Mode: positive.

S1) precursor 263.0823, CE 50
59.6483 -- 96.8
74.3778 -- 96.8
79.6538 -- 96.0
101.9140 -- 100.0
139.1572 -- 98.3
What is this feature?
Tentative composition C8H20KN2O3S+. Another ion of the same compound would help confirm this. Much of the strong signal is not assigned to this ion. Eluted at 607 s.

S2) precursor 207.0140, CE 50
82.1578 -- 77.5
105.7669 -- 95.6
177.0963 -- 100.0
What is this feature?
Tentative composition C5H9KN2NaO3+. Another ion of the same compound would help confirm this. Much of the strong signal is not assigned to this ion. Eluted at 604 s.

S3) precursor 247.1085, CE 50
120.7777 -- 46.5
144.9932 -- 100.0 <C3H6NaO3S+>
178.7099 -- 45.0
247.1089 -- 77.2 <precursor>
Which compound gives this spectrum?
The ion is C8H20N2NaO3S+. Another ion of the same compound would help confirm this. Eluted at 609 s.

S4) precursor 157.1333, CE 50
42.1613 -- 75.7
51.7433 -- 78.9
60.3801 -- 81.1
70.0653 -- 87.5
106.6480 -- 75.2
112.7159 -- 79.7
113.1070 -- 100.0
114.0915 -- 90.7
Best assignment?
C8H17N2O+; most likely C8H16N2O as [M+H]+. No structure assigned. Much of the strong signal is not assigned to this ion. Eluted at 609 s.

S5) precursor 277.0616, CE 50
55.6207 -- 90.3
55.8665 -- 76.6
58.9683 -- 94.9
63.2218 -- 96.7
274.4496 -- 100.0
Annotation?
The ion is C8H18KN2O4S+. Another ion of the same compound would help confirm this. Much of the strong signal is not assigned to this ion. Eluted at 613 s.

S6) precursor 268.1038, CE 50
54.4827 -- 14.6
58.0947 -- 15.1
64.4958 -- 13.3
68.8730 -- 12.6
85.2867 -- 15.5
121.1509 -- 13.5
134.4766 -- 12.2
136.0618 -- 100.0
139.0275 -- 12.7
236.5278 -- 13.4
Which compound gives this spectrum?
Tentative composition C10H14N5O4+. Eluted at 610 s.

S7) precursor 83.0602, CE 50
42.0338 -- 100.0 <C2H4N+>
46.3275 -- 3.1
75.9691 -- 2.8
83.0603 -- 31.3 <precursor>
Identity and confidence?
The ion is C4H7N2+. A better scan would help confirm this. Eluted at 611 s.

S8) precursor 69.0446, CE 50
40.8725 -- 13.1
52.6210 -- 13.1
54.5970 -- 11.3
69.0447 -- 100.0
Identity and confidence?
The ion is C3H5N2+. Another ion of the same compound would help confirm this. Eluted at 609 s.

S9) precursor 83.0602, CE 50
42.0338 -- 100.0 <C2H4N+>
42.3582 -- 3.1
75.7202 -- 2.6
83.0602 -- 33.9 <precursor>
Identity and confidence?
The ion is C4H7N2+. A better scan would help confirm this. Eluted at 606 s.

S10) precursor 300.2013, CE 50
89.0595 -- 100.0 <C4H9O2+>
94.1301 -- 82.2
202.1082 -- 90.7 <C9H16NO4+>
Identity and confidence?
Tentative composition C12H30NO7+. Another ion of the same compound would help confirm this. Eluted at 610 s.

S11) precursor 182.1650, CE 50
50.0983 -- 25.7
97.0762 -- 32.3 <C5H9N2+>
111.0920 -- 47.8 <C6H11N2+>
139.1233 -- 100.0 <C8H15N2+>
Which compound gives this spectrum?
C10H20N3+; most likely C10H19N3 as [M+H]+. No structure assigned. Eluted at 611 s.

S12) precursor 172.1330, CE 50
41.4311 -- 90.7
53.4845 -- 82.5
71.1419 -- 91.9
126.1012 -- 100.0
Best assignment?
The ion is C9H18NO2+. A better scan would help confirm this. Much of the strong signal is not assigned to this ion. Eluted at 609 s.

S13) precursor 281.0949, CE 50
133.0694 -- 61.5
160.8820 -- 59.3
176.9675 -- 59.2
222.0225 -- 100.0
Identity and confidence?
The ion is C8H20NNaO6P+. What was isolated is the M+1 isotope of that ion. Eluted at 613 s.

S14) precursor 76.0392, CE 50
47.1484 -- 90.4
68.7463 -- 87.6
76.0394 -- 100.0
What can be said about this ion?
Tentative composition C2H6NO2+. A better scan would help confirm this. Eluted at 613 s.

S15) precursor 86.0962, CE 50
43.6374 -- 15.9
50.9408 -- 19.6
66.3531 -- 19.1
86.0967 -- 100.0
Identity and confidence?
The ion is C5H12N+. A better scan would help confirm this. Eluted at 607 s.

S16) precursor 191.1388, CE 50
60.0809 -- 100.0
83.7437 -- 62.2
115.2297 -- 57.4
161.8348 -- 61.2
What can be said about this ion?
The ion is C8H19N2O3+. A better scan would help confirm this. Much of the strong signal is not assigned to this ion. Eluted at 611 s.

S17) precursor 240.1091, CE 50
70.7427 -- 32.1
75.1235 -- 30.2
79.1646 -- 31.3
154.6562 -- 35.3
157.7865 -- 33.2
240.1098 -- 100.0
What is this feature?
The ion is C8H19N2O4S+. What was isolated is the M+1 isotope of that ion. The spectrum may be mixed. Eluted at 608 s.

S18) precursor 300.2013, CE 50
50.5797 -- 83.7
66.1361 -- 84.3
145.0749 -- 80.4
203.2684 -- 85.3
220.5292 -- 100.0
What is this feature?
Tentative composition C12H30NO7+. Another ion of the same compound would help confirm this. Much of the strong signal is not assigned to this ion. Eluted at 605 s.

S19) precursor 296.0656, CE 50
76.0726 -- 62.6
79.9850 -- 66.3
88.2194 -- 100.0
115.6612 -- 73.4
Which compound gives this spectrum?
The ion is C8H20KNO6P+. A better scan would help confirm this. Much of the strong signal is not assigned to this ion. Eluted at 607 s.

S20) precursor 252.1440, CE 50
56.1027 -- 14.6
92.9928 -- 13.8
104.1069 -- 100.0 <C5H14NO+>
178.5031 -- 14.2
252.1449 -- 27.7 <precursor>
Annotation?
Tentative composition C10H22NO6+. A better scan would help confirm this. Eluted at 612 s.

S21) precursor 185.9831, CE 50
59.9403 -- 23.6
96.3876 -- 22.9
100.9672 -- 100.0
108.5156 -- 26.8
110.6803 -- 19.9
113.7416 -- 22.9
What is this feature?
Likely inorganic or metal-containing ion. A better scan would help confirm this. Eluted at 606 s.

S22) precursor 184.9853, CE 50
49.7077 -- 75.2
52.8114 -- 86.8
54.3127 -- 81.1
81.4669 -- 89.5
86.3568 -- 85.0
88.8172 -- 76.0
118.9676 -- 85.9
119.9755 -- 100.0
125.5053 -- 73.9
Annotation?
Likely inorganic or metal-containing ion. A better scan would help confirm this. Eluted at 608 s.

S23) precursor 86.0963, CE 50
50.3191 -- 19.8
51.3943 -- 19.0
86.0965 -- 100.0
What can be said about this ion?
The ion is C5H12N+. A better scan would help confirm this. Eluted at 612 s.

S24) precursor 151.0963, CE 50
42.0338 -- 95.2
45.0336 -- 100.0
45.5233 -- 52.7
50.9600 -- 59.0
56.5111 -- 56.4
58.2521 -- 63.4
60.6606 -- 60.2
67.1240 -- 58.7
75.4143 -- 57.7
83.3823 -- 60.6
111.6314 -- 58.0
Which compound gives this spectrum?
C6H15O4+; most likely C6H14O4 as [M+H]+. No structure assigned. Much of the strong signal is not assigned to this ion. Eluted at 608 s.

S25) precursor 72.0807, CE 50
44.0494 -- 6.4 <C2H6N+>
46.1168 -- 4.9
52.3512 -- 5.1
55.0542 -- 28.9 <C4H7+>
57.0203 -- 4.7
57.0572 -- 6.0
66.2280 -- 4.6
72.0807 -- 100.0 <precursor>
Which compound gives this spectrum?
C4H10N+; most likely C4H9N as [M+H]+. No structure assigned. Eluted at 609 s.
Possible structures (probability): Pyrrolidine, C1CCNC1 as [M+H]+: 21%; 1-amino-2-methylpropan-2-ol, CC(C)(O)CN as [M+H-H2O]+: 5%; something else: 74%

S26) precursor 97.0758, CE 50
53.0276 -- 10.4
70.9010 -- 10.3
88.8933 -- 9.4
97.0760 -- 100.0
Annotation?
Tentative composition C5H9N2+. Eluted at 607 s.

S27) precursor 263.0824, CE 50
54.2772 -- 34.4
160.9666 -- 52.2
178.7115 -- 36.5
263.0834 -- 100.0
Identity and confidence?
The ion is C8H20KN2O3S+. Another ion of the same compound would help confirm this. Eluted at 612 s.

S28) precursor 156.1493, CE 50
53.0829 -- 18.4
67.9748 -- 19.1
72.0812 -- 19.1 <C4H10N+>
111.0916 -- 29.5 <C6H11N2+>
113.1074 -- 100.0 <C6H13N2+>
What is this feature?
C8H18N3+; most likely C8H17N3 as [M+H]+. No structure assigned. Eluted at 609 s.
Possible structures for C8H17N3 [M+H]+ (probability): 1-Ethyl-3-(3-dimethylaminopropyl)carbodiimide, CCN=C=NCCCN(C)C: 43%; 2-(2-propyl-4,5-dihydroimidazol-1-yl)ethanamine, CCCC1=NCCN1CCN: 4%; 1,4,7-triazabicyclo[5.2.2]undecane, C1CN2CCN(CCN1)CC2: 3%; something else: 50%

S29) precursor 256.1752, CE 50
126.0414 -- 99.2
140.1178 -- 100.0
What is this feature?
Tentative composition C10H26NO6+. Another ion of the same compound would help confirm this. Much of the strong signal is not assigned to this ion. Eluted at 609 s.

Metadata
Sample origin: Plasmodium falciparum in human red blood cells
Instrument: Thermo Orbitrap Exploris 240
Material: red blood cells
Health: infected
Time: 8 h
Strain: PfD7-GFP
Treatment: vehicle (DMSO)
Sample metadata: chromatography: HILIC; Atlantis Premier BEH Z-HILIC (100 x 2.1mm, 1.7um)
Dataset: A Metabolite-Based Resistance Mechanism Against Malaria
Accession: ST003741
